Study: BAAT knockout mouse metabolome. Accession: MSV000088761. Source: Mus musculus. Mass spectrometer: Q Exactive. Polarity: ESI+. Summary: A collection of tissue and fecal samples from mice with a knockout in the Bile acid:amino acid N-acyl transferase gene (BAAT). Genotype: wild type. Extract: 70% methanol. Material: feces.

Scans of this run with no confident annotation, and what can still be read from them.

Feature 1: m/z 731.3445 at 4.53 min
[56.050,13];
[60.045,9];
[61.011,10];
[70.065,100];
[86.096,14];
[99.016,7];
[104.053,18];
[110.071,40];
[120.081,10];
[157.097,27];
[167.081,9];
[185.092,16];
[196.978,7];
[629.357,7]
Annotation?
Fragments with one fitting formula: 157.097 C7H13N2O2+, 120.081 C8H10N+, 110.071 C5H8N3+, 86.096 C5H12N+, 70.065 C4H8N+, 60.045 C2H6NO+, 56.050 C3H6N+.

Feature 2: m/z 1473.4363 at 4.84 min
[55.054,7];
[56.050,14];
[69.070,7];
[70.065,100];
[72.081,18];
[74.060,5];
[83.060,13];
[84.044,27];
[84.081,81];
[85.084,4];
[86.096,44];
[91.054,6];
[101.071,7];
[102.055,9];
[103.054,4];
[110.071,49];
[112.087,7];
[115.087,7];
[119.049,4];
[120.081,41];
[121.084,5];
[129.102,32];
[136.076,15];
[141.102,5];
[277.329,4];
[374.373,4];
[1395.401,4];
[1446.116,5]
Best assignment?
Fragments with one fitting formula: 129.102 C6H13N2O+, 120.081 C8H10N+, 110.071 C5H8N3+, 86.096 C5H12N+, 84.081 C5H10N+, 84.044 C4H6NO+, 72.081 C4H10N+, 70.065 C4H8N+.

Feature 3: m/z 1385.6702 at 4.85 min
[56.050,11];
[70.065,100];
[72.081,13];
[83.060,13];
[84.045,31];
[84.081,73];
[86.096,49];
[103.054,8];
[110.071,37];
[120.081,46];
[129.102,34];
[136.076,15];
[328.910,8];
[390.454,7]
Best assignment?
Fragments with one fitting formula: 136.076 C8H10NO+, 129.102 C6H13N2O+, 120.081 C8H10N+, 110.071 C5H8N3+, 86.096 C5H12N+, 84.081 C5H10N+, 84.045 C4H6NO+, 70.065 C4H8N+.

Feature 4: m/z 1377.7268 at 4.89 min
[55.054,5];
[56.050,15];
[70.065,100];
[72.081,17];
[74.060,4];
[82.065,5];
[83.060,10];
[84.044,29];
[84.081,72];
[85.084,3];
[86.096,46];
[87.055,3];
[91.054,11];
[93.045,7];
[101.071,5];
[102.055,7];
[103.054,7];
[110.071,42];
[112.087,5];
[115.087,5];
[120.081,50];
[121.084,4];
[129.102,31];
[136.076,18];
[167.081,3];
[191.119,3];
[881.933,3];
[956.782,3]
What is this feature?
Fragments with one fitting formula: 136.076 C8H10NO+, 129.102 C6H13N2O+, 120.081 C8H10N+, 110.071 C5H8N3+, 86.096 C5H12N+, 84.081 C5H10N+, 84.044 C4H6NO+, 70.065 C4H8N+.

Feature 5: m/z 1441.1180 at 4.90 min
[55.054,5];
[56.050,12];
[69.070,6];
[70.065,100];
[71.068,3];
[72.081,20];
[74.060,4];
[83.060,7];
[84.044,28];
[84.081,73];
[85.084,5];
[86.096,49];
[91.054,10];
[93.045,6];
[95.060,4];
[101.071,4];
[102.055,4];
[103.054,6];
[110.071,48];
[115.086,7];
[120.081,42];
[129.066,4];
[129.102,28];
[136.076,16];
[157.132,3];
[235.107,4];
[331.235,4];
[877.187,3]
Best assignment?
Fragments with one fitting formula: 129.102 C6H13N2O+, 120.081 C8H10N+, 110.071 C5H8N3+, 86.096 C5H12N+, 84.081 C5H10N+, 84.044 C4H6NO+, 72.081 C4H10N+, 70.065 C4H8N+.

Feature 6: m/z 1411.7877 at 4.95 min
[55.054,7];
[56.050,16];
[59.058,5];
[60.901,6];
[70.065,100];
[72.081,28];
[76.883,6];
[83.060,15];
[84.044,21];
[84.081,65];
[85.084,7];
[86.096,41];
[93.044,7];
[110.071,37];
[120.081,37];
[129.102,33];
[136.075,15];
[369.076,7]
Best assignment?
Fragments with one fitting formula: 129.102 C6H13N2O+, 120.081 C8H10N+, 110.071 C5H8N3+, 86.096 C5H12N+, 84.081 C5H10N+, 84.044 C4H6NO+, 72.081 C4H10N+, 70.065 C4H8N+.

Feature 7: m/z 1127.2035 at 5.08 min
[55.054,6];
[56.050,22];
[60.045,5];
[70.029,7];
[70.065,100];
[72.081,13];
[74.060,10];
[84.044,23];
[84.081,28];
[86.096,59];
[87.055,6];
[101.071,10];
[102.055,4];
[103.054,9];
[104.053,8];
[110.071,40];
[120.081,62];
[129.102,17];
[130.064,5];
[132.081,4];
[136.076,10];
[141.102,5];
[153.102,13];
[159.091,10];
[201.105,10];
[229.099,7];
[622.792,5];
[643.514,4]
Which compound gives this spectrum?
Fragments with one fitting formula: 129.102 C6H13N2O+, 120.081 C8H10N+, 110.071 C5H8N3+, 86.096 C5H12N+, 84.081 C5H10N+, 84.044 C4H6NO+, 70.065 C4H8N+, 56.050 C3H6N+.

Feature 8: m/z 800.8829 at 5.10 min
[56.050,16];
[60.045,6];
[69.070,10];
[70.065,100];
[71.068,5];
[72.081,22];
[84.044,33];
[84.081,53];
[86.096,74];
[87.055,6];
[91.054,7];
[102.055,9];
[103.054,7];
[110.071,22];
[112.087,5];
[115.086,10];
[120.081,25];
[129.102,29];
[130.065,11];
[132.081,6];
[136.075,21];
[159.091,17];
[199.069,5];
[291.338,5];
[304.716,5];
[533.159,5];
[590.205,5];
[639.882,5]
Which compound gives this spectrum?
Fragments with one fitting formula: 129.102 C6H13N2O+, 120.081 C8H10N+, 110.071 C5H8N3+, 86.096 C5H12N+, 84.081 C5H10N+, 84.044 C4H6NO+, 72.081 C4H10N+, 70.065 C4H8N+.

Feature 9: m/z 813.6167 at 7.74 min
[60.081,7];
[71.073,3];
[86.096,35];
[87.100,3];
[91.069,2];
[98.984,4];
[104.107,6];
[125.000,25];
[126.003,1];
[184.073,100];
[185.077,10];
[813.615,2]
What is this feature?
Probably PC 38:3, C46H86NO8P, as [M+H]+. What was isolated is the M+1 isotope of that ion. Estimated probability 0.72.
